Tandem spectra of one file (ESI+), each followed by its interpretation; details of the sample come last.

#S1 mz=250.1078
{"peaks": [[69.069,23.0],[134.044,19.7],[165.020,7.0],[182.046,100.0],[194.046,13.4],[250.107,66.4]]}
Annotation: Mass differences fit C4H8 to 194.046. Fragments with one fitting formula: 69.069 C5H9+. tR 5.5 min.

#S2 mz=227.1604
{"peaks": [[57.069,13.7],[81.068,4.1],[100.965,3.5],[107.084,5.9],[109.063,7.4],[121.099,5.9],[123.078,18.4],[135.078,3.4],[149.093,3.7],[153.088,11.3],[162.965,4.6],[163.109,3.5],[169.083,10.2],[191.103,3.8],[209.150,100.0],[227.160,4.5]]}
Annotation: Candidate ion formulas, none certain: C11H24NaO3+ (79% of fragment height). Mass differences fit H2O to 209.150. Fragments with one fitting formula: 57.069 C4H9+. tR 5.7 min.

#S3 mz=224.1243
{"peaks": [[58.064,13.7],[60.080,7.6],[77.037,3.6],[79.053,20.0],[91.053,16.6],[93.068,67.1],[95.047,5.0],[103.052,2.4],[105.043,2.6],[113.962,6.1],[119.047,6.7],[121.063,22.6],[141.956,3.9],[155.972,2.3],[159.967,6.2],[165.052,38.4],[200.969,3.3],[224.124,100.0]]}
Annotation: Mass differences fit C3H9N to 165.052. Fragments with one fitting formula: 60.080 C3H10N+, 58.064 C3H8N+. tR 5.7 min.

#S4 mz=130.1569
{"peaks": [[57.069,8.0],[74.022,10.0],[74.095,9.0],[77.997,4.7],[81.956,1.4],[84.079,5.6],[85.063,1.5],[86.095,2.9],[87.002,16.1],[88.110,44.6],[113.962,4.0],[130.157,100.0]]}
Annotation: Mass differences fit C3H6 to 88.110, C4H8 to 74.095. Fragments with one fitting formula: 57.069 C4H9+. tR 5.7 min.

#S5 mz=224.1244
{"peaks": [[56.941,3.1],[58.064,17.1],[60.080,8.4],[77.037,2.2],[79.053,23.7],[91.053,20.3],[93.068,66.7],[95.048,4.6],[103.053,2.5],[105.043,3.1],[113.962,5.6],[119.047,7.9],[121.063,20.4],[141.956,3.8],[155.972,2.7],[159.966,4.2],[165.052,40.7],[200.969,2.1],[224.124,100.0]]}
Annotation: Mass differences fit C3H9N to 165.052. Fragments with one fitting formula: 60.080 C3H10N+, 58.064 C3H8N+. tR 5.5 min.

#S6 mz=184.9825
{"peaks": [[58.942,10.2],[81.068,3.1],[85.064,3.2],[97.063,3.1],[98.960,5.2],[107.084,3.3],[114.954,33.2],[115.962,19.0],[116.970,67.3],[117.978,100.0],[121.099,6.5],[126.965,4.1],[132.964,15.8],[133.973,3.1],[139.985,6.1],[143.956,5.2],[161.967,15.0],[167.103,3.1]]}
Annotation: Likely inorganic or metal-containing ion. Estimated probability 0.80. tR 5.6 min.

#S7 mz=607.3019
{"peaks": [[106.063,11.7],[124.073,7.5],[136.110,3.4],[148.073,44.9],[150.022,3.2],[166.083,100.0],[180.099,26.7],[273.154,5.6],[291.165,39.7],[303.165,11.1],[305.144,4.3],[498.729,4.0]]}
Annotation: Likely formula C33H40N4O7 ([M+H]+, ion C33H41N4O7+). What was isolated is the M+2 isotope of that ion. Estimated probability 0.76. tR 5.6 min.

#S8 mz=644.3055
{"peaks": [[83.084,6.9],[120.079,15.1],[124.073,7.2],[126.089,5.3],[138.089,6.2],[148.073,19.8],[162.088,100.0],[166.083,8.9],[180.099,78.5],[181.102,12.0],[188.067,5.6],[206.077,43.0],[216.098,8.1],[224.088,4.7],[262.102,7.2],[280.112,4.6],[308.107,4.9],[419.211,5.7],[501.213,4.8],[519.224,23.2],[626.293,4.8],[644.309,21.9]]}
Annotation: Candidate ion formulas, none certain: C32H47NNaO11+ (96% of fragment height). tR 5.6 min.

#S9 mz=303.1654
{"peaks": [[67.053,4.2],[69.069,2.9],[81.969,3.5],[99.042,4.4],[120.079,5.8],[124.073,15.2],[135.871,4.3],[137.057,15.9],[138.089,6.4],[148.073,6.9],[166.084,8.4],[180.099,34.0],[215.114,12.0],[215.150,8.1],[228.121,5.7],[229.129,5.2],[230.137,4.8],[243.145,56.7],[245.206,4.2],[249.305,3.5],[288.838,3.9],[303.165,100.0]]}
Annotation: Candidate ion formulas, none certain: C12H23N4O5+ (80% of fragment height). Mass differences fit C2H4O2 to 243.145. Fragments with one fitting formula: 69.069 C5H9+. tR 5.7 min.

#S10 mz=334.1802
{"peaks": [[55.053,15.7,"C4H7+"],[57.033,24.1,"C3H5O+"],[59.048,23.1,"C3H7O+"],[67.053,15.3,"C5H7+"],[69.069,29.8,"C5H9+"],[79.053,19.9],[81.068,15.5],[85.063,14.5],[93.068,10.2],[95.084,19.7],[97.063,100.0],[99.042,20.2],[101.058,51.4],[109.063,24.1,"C5H7N3+•"],[111.042,13.1,"C4H5N3O+•"],[111.079,11.0],[113.058,51.5],[115.073,16.7],[123.078,12.5,"C6H9N3+•"],[131.068,13.4],[149.057,21.4,"C7H7N3O+•"],[334.181,14.6,"precursor"]]}
Annotation: Ion formula probably C14H28N3O4S+. This spectrum alone may not be enough to confirm it. Estimated probability 0.55. tR 5.6 min.
Possible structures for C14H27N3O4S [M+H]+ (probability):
- Met-Leu-Ala, CSCCC(N)C(=O)NC(CC(C)C)C(=O)NC(C)C(=O)O 0.07
- Met-Ile-Ala, CCC(C)C(NC(=O)C(N)CCSC)C(=O)NC(C)C(=O)O 0.05
- something else 0.88

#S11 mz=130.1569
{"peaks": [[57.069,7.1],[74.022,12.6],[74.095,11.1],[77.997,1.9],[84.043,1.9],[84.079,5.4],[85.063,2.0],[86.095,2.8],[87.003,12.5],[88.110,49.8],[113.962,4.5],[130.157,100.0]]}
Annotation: Mass differences fit C3H6 to 88.110, C4H8 to 74.095. Fragments with one fitting formula: 57.069 C4H9+. tR 5.5 min.

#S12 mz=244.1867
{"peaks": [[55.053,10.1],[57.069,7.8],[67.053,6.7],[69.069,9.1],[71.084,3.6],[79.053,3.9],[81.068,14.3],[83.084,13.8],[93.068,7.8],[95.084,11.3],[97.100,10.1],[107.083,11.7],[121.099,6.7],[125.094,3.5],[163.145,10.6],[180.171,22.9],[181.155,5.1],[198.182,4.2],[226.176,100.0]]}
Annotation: Mass differences fit H2O to 226.176, CH2O2 + H2O to 180.171. tR 5.5 min.

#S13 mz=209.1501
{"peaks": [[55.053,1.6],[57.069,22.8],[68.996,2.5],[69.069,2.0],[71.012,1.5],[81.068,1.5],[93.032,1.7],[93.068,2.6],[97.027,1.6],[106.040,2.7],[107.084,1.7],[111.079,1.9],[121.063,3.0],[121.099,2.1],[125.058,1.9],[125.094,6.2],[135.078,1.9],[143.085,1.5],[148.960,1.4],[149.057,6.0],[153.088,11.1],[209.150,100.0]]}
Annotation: Mass differences fit C4H8 to 153.088. Fragments with one fitting formula: 69.069 C5H9+, 57.069 C4H9+, 55.053 C4H7+. tR 5.5 min.

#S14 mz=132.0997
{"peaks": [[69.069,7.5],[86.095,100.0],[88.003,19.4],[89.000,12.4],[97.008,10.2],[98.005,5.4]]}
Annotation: Mass differences fit CH2O2 to 86.095. Fragments with one fitting formula: 69.069 C5H9+. tR 5.6 min.

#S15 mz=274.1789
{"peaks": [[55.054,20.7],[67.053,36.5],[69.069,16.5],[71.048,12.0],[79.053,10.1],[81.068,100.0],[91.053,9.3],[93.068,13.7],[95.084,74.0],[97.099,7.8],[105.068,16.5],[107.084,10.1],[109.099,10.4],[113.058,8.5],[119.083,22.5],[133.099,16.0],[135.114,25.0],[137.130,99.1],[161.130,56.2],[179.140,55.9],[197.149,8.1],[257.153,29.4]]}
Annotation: Mass differences fit NH3 to 257.153. Fragments with one fitting formula: 69.069 C5H9+, 55.054 C4H7+. tR 5.6 min.

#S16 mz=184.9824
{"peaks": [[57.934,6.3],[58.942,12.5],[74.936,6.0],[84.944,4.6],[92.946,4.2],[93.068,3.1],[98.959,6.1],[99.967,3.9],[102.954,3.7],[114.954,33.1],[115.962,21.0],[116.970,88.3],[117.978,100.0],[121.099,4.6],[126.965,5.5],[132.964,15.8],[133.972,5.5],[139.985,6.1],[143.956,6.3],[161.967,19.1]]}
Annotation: Likely inorganic or metal-containing ion. Estimated probability 0.80. tR 5.5 min.

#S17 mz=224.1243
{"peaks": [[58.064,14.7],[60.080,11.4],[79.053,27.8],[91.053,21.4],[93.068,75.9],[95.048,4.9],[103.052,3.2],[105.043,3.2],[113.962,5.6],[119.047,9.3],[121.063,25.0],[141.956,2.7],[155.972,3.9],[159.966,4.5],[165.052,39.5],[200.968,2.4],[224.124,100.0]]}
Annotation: Mass differences fit C3H9N to 165.052. Fragments with one fitting formula: 60.080 C3H10N+, 58.064 C3H8N+. tR 5.6 min.

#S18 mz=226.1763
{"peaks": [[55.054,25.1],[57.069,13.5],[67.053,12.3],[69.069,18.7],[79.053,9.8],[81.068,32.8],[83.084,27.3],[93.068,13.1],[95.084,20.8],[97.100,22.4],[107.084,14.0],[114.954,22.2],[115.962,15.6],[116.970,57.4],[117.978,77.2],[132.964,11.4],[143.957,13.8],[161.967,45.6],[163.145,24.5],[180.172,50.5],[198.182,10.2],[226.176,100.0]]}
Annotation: Mass differences fit CO to 198.182, CH2O2 to 180.172. Fragments with one fitting formula: 57.069 C4H9+. tR 5.5 min.

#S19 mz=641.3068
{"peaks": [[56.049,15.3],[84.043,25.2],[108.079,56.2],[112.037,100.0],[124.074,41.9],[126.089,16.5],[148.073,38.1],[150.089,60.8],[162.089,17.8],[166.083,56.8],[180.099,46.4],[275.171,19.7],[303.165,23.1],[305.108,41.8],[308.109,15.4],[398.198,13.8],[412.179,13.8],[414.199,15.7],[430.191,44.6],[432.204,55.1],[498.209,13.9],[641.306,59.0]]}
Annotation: Fragments with one fitting formula: 56.049 C3H6N+. tR 5.5 min.

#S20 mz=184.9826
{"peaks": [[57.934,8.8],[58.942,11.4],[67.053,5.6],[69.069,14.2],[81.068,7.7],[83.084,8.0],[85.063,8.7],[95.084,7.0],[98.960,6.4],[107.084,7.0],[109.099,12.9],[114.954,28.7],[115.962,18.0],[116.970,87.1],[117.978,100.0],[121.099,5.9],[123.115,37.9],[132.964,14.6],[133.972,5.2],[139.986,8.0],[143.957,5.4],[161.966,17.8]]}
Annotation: Likely inorganic or metal-containing ion. A better scan would help confirm this. Estimated probability 0.76. tR 5.7 min.

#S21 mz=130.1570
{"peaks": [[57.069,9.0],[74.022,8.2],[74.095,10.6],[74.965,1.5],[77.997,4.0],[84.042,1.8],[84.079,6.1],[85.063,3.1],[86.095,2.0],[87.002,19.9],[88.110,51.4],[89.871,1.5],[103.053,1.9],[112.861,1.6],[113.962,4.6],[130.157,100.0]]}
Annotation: Mass differences fit C3H6 to 88.110, C4H8 to 74.095. Fragments with one fitting formula: 57.069 C4H9+. tR 5.6 min.

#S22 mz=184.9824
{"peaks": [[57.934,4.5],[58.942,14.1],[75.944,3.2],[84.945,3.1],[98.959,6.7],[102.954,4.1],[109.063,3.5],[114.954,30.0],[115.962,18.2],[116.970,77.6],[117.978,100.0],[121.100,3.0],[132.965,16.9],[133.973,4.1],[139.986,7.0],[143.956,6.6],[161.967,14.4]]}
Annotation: Likely inorganic or metal-containing ion. Estimated probability 0.80. tR 5.6 min.

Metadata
Organism: Mus musculus
MS platform: Q Exactive
Project: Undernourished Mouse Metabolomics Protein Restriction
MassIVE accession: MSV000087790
